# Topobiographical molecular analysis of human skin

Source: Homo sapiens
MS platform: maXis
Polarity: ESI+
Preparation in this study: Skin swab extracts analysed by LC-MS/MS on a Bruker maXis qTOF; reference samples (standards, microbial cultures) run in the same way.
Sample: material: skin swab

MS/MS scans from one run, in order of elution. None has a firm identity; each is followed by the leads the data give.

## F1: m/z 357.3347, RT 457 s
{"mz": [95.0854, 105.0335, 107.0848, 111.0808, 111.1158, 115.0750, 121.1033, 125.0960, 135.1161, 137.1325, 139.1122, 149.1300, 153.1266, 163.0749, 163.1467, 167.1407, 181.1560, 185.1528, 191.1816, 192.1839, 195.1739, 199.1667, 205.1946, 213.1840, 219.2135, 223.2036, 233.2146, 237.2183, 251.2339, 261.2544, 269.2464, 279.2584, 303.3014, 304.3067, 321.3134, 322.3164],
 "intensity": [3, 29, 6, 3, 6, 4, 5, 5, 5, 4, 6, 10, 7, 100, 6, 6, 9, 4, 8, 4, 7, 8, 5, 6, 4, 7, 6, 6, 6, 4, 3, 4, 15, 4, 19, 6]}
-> Tentative composition C22H45O3+.

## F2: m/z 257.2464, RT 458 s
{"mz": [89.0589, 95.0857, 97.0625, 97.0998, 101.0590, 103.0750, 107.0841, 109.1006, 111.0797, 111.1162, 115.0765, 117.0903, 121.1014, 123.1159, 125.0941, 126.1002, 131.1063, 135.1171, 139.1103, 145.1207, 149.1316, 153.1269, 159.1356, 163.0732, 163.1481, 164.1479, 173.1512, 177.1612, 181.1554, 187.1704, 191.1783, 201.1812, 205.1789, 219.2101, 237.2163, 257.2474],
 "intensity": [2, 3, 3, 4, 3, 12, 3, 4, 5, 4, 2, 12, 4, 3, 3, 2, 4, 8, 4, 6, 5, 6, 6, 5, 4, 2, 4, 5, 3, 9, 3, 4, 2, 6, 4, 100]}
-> Tentative composition C16H33O2+. Confidence 0.80.
Fragment ions: 95.0857 C7H11+; 97.0625 C6H9O+; 97.0998 C7H13+; 101.0590 C5H9O2+; 103.0750 C5H11O2+; 107.0841 C8H11+; 109.1006 C8H13+; 111.0797 C7H11O+; 111.1162 C8H15+; 115.0765 C6H11O2+; 117.0903 C6H13O2+; 121.1014 C9H13+; 123.1159 C9H15+; 125.0941 C8H13O+; 131.1063 C7H15O2+; 135.1171 C10H15+; 139.1103 C9H15O+; 145.1207 C8H17O2+; 159.1356 C9H19O2+ loss of C7H14; 173.1512 C10H21O2+ loss of C6H12; 177.1612 C13H21+ loss of C3H12O2; 187.1704 C11H23O2+ loss of C5H10; 191.1783 C14H23+ loss of C2H10O2; 257.2474 C16H33O2+ precursor

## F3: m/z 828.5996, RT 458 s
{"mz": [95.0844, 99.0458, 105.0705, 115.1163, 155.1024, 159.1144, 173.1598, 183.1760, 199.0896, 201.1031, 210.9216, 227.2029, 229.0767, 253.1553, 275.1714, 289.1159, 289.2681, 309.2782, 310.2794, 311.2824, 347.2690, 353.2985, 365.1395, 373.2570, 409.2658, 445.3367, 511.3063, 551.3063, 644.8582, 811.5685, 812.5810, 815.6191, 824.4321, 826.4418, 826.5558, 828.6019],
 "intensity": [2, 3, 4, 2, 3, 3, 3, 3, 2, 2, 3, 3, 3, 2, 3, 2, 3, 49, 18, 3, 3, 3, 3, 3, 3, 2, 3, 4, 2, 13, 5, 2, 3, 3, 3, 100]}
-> Tentatively CCCCCCCCC=CCCCCCCCC(=O)OCCOCCOCCOCCOCCOCCOCCOCCOCCOCCOCCOCCO or a related isomer (C42H82O14, [M+NH4]+). This scan alone may not settle the call. Confidence 0.52.
Fragment ions: 95.0844 C7H11+; 105.0705 C8H9+; 159.1144 C12H15+; 253.1553 C18H21O+; 309.2782 C20H37O2+; 347.2690 C26H35+; 373.2570 C20H37O6+; 511.3063 C24H47O11+; 811.5685 C42H83O14+ loss of NH3; 828.6019 C42H86NO14+ precursor
Possible structures for C42H82O14 [M+NH4]+ (probability): CCCCCCCCC=CCCCCCCCC(=O)OCCOCCOCCOCCOCCOCCOCCOCCOCCOCCOCCOCCO, p=0.52; CCCCCCCCC=CCCCCCCCC(=O)C(O)COCCOCCOCCOCCOCCOCCOCCOCCOCCOCCOCCO, p=0.04; other, p=0.44

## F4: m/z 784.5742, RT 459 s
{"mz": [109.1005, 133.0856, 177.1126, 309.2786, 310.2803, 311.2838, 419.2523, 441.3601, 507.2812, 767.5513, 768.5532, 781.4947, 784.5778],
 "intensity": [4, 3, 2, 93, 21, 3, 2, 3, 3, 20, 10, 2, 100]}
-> Likely formula C40H78O13 ([M+NH4]+, ion C40H82NO13+). Confidence 0.78.
Fragment ions: 109.1005 C8H13+; 309.2786 C20H37O2+; 767.5513 C40H79O13+ loss of NH3; 784.5778 C40H82NO13+ precursor
Possible structures for C40H78O13 [M+NH4]+ (probability): CCCCCCCCC=CCCCCCCCC(=O)OCCOCCOCCOCCOCCOCCOCCOCCOCCOCCOCCO (in silico), p=0.20; other, p=0.80

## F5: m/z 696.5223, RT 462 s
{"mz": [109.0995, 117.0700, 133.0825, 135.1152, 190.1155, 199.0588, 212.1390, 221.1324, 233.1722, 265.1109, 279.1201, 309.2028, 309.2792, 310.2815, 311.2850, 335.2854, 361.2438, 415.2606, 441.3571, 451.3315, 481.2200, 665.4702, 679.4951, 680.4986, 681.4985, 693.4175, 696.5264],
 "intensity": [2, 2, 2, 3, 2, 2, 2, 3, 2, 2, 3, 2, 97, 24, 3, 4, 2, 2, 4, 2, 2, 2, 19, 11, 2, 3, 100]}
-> Tentatively CCCCCCCCC=CCCCCCCCC(=O)OCCOCCOCCOCCOCCOCCOCCOCCOCCO or a related isomer (C36H70O11, [M+NH4]+). Confidence 0.52.
Fragment ions: 309.2792 C20H37O2+; 679.4951 C36H71O11+ loss of NH3; 680.4986 C35H70NO11+ loss of CH4; 696.5264 C36H74NO11+ precursor
Possible structures for C36H70O11 [M+NH4]+ (probability): CCCCCCCCC=CCCCCCCCC(=O)OCCOCCOCCOCCOCCOCCOCCOCCOCCO, p=0.52; other, p=0.48

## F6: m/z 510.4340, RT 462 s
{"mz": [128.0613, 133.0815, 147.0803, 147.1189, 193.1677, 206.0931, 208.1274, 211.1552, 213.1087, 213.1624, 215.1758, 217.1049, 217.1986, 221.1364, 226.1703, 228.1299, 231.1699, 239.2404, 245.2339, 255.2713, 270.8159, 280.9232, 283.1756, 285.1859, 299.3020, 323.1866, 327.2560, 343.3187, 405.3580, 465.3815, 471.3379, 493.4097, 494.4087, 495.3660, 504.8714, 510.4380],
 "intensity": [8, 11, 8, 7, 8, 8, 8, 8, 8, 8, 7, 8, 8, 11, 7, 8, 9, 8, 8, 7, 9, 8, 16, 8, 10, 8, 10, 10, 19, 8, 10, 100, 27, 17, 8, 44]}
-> Tentatively CCCCCCCCCCCCCCCOCCOCCOCCOCCOCCOCCO or a related isomer (C27H56O7, [M+NH4]+). Class: Organooxygen compounds. This scan alone may not settle the call. Confidence 0.55.
Fragment ions: 147.0803 C10H11O+; 213.1087 C11H17O4+; 213.1624 C16H21+; 215.1758 C16H23+; 217.1049 C10H17O5+; 283.1756 C12H27O7+; 465.3815 C25H53O7+ loss of C2H7N; 493.4097 C27H57O7+ loss of NH3; 510.4380 C27H60NO7+ precursor
Possible structures for C27H56O7 [M+NH4]+ (probability): CCCCCCCCCCCCCCCOCCOCCOCCOCCOCCOCCO, p=0.55; other, p=0.45

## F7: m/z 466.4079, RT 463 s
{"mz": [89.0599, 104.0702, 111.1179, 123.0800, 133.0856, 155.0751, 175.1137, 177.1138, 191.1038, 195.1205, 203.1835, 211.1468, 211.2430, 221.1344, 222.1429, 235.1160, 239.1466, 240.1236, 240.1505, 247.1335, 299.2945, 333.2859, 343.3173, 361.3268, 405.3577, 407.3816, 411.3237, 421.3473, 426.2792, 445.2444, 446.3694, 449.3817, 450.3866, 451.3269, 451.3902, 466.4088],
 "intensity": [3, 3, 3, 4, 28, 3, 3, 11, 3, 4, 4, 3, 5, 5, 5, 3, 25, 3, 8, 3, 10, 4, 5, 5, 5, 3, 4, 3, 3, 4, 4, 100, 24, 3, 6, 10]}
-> Likely formula C25H52O6 ([M+NH4]+, ion C25H56NO6+). Confidence 0.77.
Fragment ions: 195.1205 C8H19O5+; 211.2430 C15H31+; 239.1466 C10H23O6+; 361.3268 C21H45O4+; 405.3577 C23H49O5+ loss of C2H7NO; 449.3817 C25H53O6+ loss of NH3; 466.4088 C25H56NO6+ precursor
Possible structures for C25H52O6 [M+NH4]+ (probability): CCCCCCCCCCCCCCCOCCOCCOCCOCCOCCO, p=0.48; CC(C)CCCC(C)CCCC(C)CCOCCOCCOCCOCCOCCO, p=0.04; other, p=0.48

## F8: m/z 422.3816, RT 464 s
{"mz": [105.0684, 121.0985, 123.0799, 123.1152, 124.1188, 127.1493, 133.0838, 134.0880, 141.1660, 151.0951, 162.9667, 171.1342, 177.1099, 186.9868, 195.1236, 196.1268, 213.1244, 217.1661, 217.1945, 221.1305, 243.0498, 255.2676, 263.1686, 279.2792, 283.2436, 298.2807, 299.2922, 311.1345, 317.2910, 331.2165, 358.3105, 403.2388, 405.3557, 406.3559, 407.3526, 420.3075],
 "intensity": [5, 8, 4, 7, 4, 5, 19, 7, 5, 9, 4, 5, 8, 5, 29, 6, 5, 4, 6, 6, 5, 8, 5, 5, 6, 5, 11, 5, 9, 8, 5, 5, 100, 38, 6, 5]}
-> Tentative composition C23H52NO5+. This scan alone may not settle the call. Confidence 0.72.
Fragment ions: 105.0684 C8H9+; 123.0799 C8H11O+; 123.1152 C9H15+; 151.0951 C6H15O4+; 217.1945 C16H25+; 405.3557 C23H49O5+ loss of NH3
Possible structures for C23H48O5 [M+NH4]+ (probability): 2-[2-[2-(2-pentadecoxyethoxy)ethoxy]ethoxy]ethanol, CCCCCCCCCCCCCCCOCCOCCOCCOCCO, p=0.27; other, p=0.73

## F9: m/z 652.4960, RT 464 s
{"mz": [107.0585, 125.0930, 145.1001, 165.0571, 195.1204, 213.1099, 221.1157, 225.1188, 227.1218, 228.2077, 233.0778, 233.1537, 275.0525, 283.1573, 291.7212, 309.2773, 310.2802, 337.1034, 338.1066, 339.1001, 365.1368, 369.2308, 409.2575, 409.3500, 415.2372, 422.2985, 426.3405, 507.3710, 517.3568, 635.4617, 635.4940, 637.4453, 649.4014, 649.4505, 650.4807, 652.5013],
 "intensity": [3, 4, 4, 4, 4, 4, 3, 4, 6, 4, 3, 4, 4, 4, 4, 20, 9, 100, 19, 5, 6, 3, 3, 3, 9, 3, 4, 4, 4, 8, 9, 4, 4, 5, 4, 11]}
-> Composition C34H70NO10+; not identified further. This scan alone may not settle the call.

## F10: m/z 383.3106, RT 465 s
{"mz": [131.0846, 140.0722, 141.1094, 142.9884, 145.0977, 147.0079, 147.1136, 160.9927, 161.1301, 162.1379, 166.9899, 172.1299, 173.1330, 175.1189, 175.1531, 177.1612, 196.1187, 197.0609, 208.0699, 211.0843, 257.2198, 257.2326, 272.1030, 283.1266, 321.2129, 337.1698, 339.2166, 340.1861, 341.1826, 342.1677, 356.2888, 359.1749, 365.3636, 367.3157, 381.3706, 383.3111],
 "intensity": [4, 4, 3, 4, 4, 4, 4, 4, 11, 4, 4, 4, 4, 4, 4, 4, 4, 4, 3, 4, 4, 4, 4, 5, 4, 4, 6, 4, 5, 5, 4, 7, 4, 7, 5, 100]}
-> Tentative composition C21H44NaO4+. This ion alone may not settle the call.

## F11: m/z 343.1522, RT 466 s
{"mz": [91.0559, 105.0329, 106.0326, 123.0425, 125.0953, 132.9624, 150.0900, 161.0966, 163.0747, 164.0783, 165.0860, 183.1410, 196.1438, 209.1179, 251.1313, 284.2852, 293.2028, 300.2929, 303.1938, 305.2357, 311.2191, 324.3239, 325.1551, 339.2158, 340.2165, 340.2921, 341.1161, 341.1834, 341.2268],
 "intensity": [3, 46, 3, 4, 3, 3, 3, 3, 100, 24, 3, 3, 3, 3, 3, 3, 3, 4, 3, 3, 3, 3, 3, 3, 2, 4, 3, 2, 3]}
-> [M+H]+ of C20H22O5; probably Di(propylene glycol) dibenzoate, CC(COCC(C)OC(=O)c1ccccc1)OC(=O)c1ccccc1 or a near isomer. Class: Benzene and substituted derivatives. Confidence 0.81.
Fragment ions: 105.0329 C7H5O+; 163.0747 C10H11O2+
Possible structures for C20H22O5 [M+H]+ (probability): Di(propylene glycol) dibenzoate, CC(COCC(C)OC(=O)c1ccccc1)OC(=O)c1ccccc1, p=0.31; 2-(2-benzoyloxypropoxy)propyl benzoate, CC(COC(=O)c1ccccc1)OCC(C)OC(=O)c1ccccc1, p=0.11; 3-(3-benzoyloxypropoxy)propyl benzoate, O=C(OCCCOCCCOC(=O)c1ccccc1)c1ccccc1, p=0.10; 2-(1-benzoyloxypropan-2-yloxy)propyl benzoate, CC(COC(=O)c1ccccc1)OC(C)COC(=O)c1ccccc1, p=0.09; other, p=0.39

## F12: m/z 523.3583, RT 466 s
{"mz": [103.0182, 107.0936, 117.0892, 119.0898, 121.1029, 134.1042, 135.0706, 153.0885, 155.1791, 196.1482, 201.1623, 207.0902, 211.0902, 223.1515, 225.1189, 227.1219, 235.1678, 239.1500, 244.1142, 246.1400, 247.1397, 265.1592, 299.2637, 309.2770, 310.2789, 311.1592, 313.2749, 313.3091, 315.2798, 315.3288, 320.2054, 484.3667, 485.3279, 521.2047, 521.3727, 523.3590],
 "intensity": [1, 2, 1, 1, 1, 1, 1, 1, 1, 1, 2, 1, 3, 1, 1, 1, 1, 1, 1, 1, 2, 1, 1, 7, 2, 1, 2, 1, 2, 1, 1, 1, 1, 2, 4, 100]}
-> Composition C28H52NaO7+; not identified further. This ion alone may not settle the call.

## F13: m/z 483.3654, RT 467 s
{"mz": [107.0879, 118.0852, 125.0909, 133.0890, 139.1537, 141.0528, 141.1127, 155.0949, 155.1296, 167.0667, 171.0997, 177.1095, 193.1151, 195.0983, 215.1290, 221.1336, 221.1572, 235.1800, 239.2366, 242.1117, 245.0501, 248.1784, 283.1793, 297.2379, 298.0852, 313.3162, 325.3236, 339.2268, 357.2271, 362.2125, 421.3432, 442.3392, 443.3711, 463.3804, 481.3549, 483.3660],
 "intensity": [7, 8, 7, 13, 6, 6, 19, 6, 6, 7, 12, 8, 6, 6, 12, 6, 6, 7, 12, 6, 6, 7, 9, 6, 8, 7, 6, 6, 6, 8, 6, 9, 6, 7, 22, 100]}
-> Tentative composition C28H51O6+. Possibly formed in the source.

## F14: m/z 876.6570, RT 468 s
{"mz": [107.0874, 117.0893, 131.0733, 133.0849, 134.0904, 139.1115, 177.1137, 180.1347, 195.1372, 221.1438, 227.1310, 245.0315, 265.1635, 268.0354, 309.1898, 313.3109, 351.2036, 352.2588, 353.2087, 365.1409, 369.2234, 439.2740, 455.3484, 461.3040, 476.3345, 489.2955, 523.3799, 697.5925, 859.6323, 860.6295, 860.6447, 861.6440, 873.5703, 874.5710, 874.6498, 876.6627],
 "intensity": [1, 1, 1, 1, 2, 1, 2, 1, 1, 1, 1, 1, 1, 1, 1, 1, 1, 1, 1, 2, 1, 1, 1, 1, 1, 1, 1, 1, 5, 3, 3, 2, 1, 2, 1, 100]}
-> Composition C44H94NO15+; not identified further. This scan alone may not settle the call. Confidence 0.91.
Fragment ions: 117.0893 C6H13O2+; 133.0849 C6H13O3+; 139.1115 C9H15O+; 195.1372 C12H19O2+; 265.1635 C12H25O6+; 309.1898 C14H29O7+; 313.3109 C20H41O2+; 353.2087 C23H29O3+; 365.1409 C15H25O10+; 455.3484 C30H47O3+; 476.3345 C28H46NO5+; 697.5925 C42H81O7+; 859.6323 C44H91O15+ loss of NH3; 860.6295 C43H90NO15+ loss of CH4; 876.6627 C44H94NO15+ precursor

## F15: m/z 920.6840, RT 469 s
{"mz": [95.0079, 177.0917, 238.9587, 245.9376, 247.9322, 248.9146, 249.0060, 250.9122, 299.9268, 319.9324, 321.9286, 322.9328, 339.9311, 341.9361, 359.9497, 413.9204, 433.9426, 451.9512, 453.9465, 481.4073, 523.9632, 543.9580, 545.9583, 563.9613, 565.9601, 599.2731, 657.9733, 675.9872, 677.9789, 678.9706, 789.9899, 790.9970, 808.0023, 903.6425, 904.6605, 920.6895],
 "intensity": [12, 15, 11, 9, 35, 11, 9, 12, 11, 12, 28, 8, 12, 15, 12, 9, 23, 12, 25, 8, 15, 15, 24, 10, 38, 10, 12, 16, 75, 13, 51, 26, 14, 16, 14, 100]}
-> Tentative composition C46H96NO16+. The selected precursor is its M+2 isotope peak.
